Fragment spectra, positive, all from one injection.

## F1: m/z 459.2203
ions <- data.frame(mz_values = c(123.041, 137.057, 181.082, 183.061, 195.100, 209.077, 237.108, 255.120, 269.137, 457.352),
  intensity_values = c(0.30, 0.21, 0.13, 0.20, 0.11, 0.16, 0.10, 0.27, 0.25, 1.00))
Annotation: Reads as magnesium adduct ion (MgC16H38N3O8Cl+). RT 7.5 min.

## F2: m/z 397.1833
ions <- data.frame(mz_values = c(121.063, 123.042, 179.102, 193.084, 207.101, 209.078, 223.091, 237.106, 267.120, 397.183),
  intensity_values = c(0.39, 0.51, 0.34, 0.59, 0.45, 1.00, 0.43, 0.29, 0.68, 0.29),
  label = c(NA, NA, NA, NA, "C12H15O3+", NA, NA, NA, NA, "precursor"))
Annotation: Likely formula C18H30O8 ([M+Na]+, ion C18H30NaO8+). A better scan would help confirm this. RT 7.6 min.

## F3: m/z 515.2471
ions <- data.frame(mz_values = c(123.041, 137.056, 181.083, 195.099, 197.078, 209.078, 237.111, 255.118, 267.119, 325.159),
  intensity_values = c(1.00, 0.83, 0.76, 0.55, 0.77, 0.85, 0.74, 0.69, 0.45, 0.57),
  label = c(NA, NA, NA, NA, NA, NA, NA, NA, NA, "C15H26NaO6+"))
Annotation: Tentative composition C23H40NaO11+. A better scan would help confirm this. RT 7.6 min.

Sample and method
Mass spectrometer: impact HD
Sample: method: LC-MS/MS, Bruker impact HD; run type: blank
Dataset: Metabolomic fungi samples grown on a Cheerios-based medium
Keywords: Metabolomic, fungi, Microbes, Cheerios
Repository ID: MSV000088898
